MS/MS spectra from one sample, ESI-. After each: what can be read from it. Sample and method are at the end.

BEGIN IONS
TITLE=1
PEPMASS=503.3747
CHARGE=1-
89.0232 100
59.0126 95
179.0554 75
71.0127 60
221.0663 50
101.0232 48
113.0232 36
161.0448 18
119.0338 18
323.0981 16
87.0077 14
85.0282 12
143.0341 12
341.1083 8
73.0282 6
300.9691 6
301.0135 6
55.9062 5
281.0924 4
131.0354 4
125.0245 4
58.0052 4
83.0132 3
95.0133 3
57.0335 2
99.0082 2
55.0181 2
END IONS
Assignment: No annotation. The spectrum may be mixed. It comes off at 1.5 min. Energy setting: 40.

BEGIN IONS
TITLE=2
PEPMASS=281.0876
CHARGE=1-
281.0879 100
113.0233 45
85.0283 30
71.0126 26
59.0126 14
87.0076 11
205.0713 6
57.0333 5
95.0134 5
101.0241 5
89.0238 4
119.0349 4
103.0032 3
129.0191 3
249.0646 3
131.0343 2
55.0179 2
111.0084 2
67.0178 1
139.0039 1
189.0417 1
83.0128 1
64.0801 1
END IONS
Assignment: Losses from the precursor: C6H12O6 to 101.0241. It comes off at 1.5 min. Energy setting: 40.

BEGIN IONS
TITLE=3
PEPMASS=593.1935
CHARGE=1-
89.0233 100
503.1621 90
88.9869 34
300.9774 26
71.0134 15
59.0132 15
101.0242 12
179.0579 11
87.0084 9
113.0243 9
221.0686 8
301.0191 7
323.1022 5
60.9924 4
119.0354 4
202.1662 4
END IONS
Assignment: Best ion formula, uncertain: C21H37O19-. (p = 0.77). It comes off at 1.6 min. Energy setting: 40.
Annotated peaks: 113.0243 = C5H5O3-; 101.0242 = C4H5O3-; 89.0233 = C3H5O3-; 88.9869 = C2HO4-; 87.0084 = C3H3O3-; 71.0134 = C3H3O2-; 60.9924 = CHO3-; 59.0132 = C2H3O2-

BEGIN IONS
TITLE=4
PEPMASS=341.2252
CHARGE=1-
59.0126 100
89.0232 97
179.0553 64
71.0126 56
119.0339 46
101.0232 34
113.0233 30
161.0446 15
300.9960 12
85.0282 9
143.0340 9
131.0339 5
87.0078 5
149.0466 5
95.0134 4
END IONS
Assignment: Not annotated. The spectrum may be mixed. It comes off at 1.5 min. Energy setting: 40.

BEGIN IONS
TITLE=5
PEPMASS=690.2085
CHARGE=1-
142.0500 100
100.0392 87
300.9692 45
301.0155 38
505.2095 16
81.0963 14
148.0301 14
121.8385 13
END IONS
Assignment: Not annotated. It comes off at 1.5 min. Energy setting: 40.

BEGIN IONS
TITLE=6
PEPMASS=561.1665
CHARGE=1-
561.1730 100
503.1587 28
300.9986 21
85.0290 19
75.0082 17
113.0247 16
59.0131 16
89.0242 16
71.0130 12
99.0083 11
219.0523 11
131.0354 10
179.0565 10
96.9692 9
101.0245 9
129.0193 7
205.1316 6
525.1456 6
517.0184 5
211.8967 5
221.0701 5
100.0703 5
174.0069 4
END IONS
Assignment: Unknown. It comes off at 1.5 min. Energy setting: 40.

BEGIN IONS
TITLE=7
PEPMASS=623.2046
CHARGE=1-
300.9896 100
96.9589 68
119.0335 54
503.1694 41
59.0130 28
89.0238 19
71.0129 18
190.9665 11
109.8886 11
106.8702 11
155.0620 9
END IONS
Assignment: No confident match or formula. It comes off at 1.6 min. Energy setting: 40.

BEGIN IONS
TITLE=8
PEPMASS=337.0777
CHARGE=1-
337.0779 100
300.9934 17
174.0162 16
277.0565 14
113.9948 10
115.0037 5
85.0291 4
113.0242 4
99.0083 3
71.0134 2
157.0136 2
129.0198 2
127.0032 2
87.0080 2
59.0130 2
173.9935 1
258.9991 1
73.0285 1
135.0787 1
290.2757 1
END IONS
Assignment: Losses from the precursor: C6H12O6 to 157.0136. It comes off at 1.5 min. Energy setting: 40.

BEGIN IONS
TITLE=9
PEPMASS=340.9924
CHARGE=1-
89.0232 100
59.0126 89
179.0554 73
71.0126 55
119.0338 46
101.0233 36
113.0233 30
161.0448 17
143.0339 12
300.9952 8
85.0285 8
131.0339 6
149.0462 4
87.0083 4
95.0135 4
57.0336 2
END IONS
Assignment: Unknown. The spectrum may be mixed. It comes off at 1.5 min. Energy setting: 40.

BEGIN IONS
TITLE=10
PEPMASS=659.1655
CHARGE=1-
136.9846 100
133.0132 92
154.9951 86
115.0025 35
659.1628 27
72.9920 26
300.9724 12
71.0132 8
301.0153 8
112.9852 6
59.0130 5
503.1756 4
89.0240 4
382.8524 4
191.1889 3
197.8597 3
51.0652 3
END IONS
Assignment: Best ion formula, uncertain: C22H36NaO21-. Another ion of the same compound would help confirm this. (p = 0.63). It comes off at 1.7 min. Energy setting: 40.
Annotated peaks: 659.1628 = C22H36NaO21- (precursor); 301.0153 = C9H10NaO10-; 154.9951 = C4H4NaO5-; 136.9846 = C4H2NaO4-; 133.0132 = C4H5O5-; 115.0025 = C4H3O4-; 112.9852 = C2H2NaO4-; 72.9920 = C2HO3-; 71.0132 = C3H3O2-; 59.0130 = C2H3O2-

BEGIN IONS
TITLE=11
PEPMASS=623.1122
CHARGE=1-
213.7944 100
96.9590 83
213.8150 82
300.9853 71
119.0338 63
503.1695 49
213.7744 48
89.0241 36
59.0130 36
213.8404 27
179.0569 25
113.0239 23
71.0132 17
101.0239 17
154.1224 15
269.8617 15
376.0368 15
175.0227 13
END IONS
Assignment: Unassigned. It comes off at 1.6 min. Energy setting: 40.

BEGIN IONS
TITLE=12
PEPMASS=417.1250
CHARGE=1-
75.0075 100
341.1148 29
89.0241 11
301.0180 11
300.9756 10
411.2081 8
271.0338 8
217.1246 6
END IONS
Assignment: Best ion formula, uncertain: C14H25O14-. A better scan would help confirm this. (p = 0.70). It comes off at 1.6 min. Energy setting: 40.
Annotated peaks: 301.0180 = C11H9O10-; 89.0241 = C3H5O3-; 75.0075 = C2H3O3-

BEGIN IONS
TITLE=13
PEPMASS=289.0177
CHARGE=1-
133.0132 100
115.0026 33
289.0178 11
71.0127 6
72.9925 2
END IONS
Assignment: Best ion formula, uncertain: C10H9O10-. (p = 0.56). It comes off at 1.6 min. Energy setting: 40.
Annotated peaks: 289.0178 = C10H9O10- (precursor); 133.0132 = C4H5O5-; 115.0026 = C4H3O4-; 71.0127 = C3H3O2-
Ranked candidates for C10H10O10 [M-H]-: O=CCC1(O)CC(=O)OC(C(=O)O)CC(=O)OOC1=O (10%); 1,4,7,10,13-pentaoxacyclopentadecane-2,5,8,11,14-pentone, O=C1COC(=O)COC(=O)COC(=O)COC(=O)CO1 (4%); none of these (86%)

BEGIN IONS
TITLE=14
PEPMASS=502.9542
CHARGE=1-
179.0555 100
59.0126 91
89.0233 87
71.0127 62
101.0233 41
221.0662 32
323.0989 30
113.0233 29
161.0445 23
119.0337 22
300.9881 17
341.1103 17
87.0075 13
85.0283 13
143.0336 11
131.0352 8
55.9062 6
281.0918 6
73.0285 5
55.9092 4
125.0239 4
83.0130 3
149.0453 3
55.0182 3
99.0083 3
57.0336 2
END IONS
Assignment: No annotation. The spectrum may be mixed. It comes off at 1.6 min. Energy setting: 40.

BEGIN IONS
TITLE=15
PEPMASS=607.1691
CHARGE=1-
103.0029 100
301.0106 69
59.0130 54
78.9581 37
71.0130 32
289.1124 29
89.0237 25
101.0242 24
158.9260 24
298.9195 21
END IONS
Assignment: Unassigned. It comes off at 1.5 min. Energy setting: 40.

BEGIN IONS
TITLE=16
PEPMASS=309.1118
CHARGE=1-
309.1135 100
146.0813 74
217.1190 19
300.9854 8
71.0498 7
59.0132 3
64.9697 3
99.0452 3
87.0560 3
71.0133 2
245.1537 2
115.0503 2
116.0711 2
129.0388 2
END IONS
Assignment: No confident match or formula. It comes off at 1.5 min. Energy setting: 40.

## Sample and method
Source: Triticum aestivum
Acquired on: Thermo Q Exactive HF-X Orbitrap
This injection: material: grain; strain: Zhoumai 22; extract: 80% methanol; method: negative polarity, C18; cultivar: ZM22; chromatography: Reversed phase; Thermo Hypersil GOLD C18 (100 x 2.1mm, 1.9um)
Title: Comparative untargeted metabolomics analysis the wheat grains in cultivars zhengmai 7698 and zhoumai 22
